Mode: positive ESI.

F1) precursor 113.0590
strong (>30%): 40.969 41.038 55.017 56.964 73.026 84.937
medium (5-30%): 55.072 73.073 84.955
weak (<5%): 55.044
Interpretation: The ion is C6H9O2+. A better scan would help confirm this. Some main peaks are unassigned, so the spectrum may be mixed. RT = 2.3 min

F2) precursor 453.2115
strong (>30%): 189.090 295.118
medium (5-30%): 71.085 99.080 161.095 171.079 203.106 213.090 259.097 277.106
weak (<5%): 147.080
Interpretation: C23H33O9+; most likely C23H32O9 as [M+H]+. No structure assigned. A better scan would help confirm this. (p = 0.75). RT = 2.6 min

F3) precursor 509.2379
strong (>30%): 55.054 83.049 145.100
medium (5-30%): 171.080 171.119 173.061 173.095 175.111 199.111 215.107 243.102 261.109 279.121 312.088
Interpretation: [M+H]+ of C26H36O10; best candidate, uncertain: Nortrilobolide, CC=C(C)C(=O)OC1CC2C(=C1C)C1OC(=O)C(C)(O)C1(O)C(OC(=O)CCC)CC2(C)OC(C)=O. (p = 0.53). RT = 2.6 min.
Candidates for C26H36O10 [M+H]+, with the chance of each: 0.53 Nortrilobolide, CC=C(C)C(=O)OC1CC2C(=C1C)C1OC(=O)C(C)(O)C1(O)C(OC(=O)CCC)CC2(C)OC(C)=O; 0.47 none of these

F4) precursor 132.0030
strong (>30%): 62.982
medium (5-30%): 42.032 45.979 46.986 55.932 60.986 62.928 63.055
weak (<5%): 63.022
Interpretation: Likely inorganic or metal-containing ion. (p = 0.80). RT = 2.5 min

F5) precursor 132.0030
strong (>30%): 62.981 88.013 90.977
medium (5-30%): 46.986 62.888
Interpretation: Likely inorganic or metal-containing ion. (p = 0.80). RT = 2.5 min

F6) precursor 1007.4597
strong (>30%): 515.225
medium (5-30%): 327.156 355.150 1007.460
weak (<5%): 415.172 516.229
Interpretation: Best ion formula, uncertain: C52H72NaO18+. (p = 0.85). RT = 2.7 min

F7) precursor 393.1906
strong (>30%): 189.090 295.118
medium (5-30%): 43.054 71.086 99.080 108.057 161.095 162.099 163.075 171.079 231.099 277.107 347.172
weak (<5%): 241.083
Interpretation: C21H29O7+; most likely C21H28O7 as [M+H]+. No structure assigned. A better scan would help confirm this. (p = 0.86). RT = 2.6 min

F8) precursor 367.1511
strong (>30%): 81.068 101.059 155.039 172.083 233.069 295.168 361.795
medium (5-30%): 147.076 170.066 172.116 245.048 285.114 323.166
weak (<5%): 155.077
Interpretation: Best ion formula, uncertain: C20H24NaO5+. RT = 2.5 min

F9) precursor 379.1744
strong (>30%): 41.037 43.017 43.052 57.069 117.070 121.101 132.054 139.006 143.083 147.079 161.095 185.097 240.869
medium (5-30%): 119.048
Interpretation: C20H27O7+; most likely C20H26O7 as [M+H]+. No structure assigned. (p = 0.81). RT = 2.5 min

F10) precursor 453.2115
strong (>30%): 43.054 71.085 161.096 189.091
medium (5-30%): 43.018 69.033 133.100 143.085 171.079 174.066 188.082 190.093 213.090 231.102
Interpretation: Peaks explained: 189.091 C12H13O2+, 161.096 C11H13O+, 43.054 C3H7+. C23H33O9+; most likely C23H32O9 as [M+H]+. No structure assigned. (p = 0.75). RT = 2.6 min

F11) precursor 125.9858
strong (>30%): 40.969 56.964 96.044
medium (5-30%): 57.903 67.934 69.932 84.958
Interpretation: Likely inorganic or metal-containing ion. (p = 0.80). RT = 2.4 min

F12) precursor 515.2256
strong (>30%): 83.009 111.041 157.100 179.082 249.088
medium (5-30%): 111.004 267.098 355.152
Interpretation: C26H36NaO9+; most likely C26H36O9 as [M+Na]+. No structure assigned. This ion alone may not settle the call. (p = 0.76). RT = 2.7 min

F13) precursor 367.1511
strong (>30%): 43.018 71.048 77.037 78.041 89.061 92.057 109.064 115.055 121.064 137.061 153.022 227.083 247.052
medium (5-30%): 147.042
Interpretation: Best ion formula, uncertain: C20H24NaO5+. A better scan would help confirm this. RT = 2.5 min

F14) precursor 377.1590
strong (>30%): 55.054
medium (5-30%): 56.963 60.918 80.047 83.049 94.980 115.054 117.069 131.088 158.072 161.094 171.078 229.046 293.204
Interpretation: Main product ions: 117.069 C9H9+, 83.049 C5H7O+, 55.054 C4H7+. C20H25O7+; most likely C20H24O7 as [M+H]+. No structure assigned. (p = 0.77). RT = 2.4 min.
Candidates for C20H24O7 [M+H]+, with the chance of each: 0.11 C=C1C(=O)CC2OC2(C)CC2OC(=O)C(=C)C2C(O)C1OC(=O)C(C)=CC; 0.06 C=C1CC(=O)C2OC2(C)CC2OC(=O)C(=C)C2C(O)C1OC(=O)C(C)=CC; 0.83 none of these

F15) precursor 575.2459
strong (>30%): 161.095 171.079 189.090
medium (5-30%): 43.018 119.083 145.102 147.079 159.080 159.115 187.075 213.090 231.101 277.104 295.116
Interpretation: C28H40NaO11+; most likely C28H40O11 as [M+Na]+. No structure assigned. This ion alone may not settle the call. (p = 0.88). RT = 2.6 min

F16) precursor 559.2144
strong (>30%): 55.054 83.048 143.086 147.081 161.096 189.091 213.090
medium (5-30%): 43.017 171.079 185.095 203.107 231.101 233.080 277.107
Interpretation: C27H36NaO11+; most likely C27H36O11 as [M+Na]+. No structure assigned. (p = 0.76). RT = 2.3 min

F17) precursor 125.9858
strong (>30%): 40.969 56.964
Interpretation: Likely inorganic or metal-containing ion. (p = 0.80). RT = 2.4 min

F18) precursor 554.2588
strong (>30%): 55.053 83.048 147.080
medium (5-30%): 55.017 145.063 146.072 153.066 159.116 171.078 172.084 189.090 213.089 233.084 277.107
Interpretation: Fragments: 277.107 C15H17O5+, 147.080 C10H11O+, 83.048 C5H7O+, 55.053 C4H7+. Best ion formula, uncertain: C27H40NO11+. (p = 0.59). RT = 2.4 min

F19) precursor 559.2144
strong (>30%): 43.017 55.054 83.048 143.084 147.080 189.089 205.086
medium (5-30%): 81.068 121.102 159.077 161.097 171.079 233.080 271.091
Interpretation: Fragments: 147.080 C10H11O+, 83.048 C5H7O+, 55.054 C4H7+. C27H36NaO11+; most likely C27H36O11 as [M+Na]+. No structure assigned. (p = 0.73). RT = 2.4 min

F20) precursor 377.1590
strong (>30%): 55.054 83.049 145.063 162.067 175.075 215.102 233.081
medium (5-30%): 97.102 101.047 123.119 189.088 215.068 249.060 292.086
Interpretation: C20H25O7+; most likely C20H24O7 as [M+H]+. No structure assigned. (p = 0.85). RT = 2.4 min.
Candidates for C20H24O7 [M+H]+, with the chance of each: 0.20 Eupatundin, C=C1C(=O)OC2C1C(OC(=O)C(C)=CC)CC(=C)C1C(O)C3OC3(C)C21O; 0.14 alpha-Peroxyachifolid, C=C1C(=O)OC2C1CC(O)C(C)(OC(=O)C(C)=CC)C13C=CC(C)(OO1)C23; 0.11 C=C1C(=O)OC2C1CC(OC(=O)C(C)=CC)C(C)(O)C13OC1C1OC1(C)C23; 0.55 none of these

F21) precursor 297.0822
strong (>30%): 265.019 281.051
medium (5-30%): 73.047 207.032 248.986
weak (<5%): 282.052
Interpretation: Likely siloxane background ion. (p = 0.95). RT = 2.6 min

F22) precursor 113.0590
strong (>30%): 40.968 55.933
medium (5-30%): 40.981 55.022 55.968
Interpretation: Best ion formula, uncertain: C6H9O2+. A better scan would help confirm this. Some main peaks are unassigned, so the spectrum may be mixed. RT = 2.3 min

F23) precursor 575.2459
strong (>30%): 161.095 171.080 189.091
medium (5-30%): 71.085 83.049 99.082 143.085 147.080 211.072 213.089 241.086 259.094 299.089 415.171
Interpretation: C28H40NaO11+; most likely C28H40O11 as [M+Na]+. No structure assigned. Class: Carboxylic acids and derivatives. A better scan would help confirm this. (p = 0.91). RT = 2.6 min.
Candidates for C28H40O11 [M+Na]+, with the chance of each: 0.41 CC=C(C)C(=O)OC1C(C)=C2C(C1OC(=O)CCCCC)C(C)(OC(C)=O)CC(O)C1(O)C2OC(=O)C1(C)O; 0.59 none of these

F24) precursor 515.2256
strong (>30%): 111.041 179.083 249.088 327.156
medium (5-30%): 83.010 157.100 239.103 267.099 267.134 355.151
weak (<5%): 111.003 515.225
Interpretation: C26H36NaO9+; most likely C26H36O9 as [M+Na]+. No structure assigned. This ion alone may not settle the call. (p = 0.76). RT = 2.7 min

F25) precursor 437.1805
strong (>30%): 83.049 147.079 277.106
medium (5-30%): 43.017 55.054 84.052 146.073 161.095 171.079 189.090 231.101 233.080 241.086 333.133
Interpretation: By mass alone: 55.054 C4H7+, 43.017 C2H3O+. Formula candidates: C22H29O9+, score 0.44; C23H25N4O5+, score 0.27. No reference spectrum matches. RT = 2.4 min

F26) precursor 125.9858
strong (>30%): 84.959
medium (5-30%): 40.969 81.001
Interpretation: Likely inorganic or metal-containing ion. (p = 0.80). RT = 2.3 min

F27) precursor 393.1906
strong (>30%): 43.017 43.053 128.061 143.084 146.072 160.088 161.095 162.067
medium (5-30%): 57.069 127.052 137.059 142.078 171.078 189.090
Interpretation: Assigned ions: 161.095 C11H13O+, 143.084 C11H11+, 43.053 C3H7+, 43.017 C2H3O+. Best ion formula, uncertain: C21H29O7+. (p = 0.60). RT = 2.6 min

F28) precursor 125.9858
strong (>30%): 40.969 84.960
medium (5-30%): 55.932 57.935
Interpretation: Likely inorganic or metal-containing ion. A better scan would help confirm this. (p = 0.73). RT = 2.4 min

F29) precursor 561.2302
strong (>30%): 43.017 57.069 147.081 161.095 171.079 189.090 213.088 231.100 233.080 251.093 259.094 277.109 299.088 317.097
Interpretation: Best ion formula, uncertain: C29H37O11+. A better scan would help confirm this. (p = 0.74). RT = 2.5 min

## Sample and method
Species: Thapsia garganica
Preparation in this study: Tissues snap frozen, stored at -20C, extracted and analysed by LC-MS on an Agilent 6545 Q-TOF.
Study: Thapsia Chemical Defense
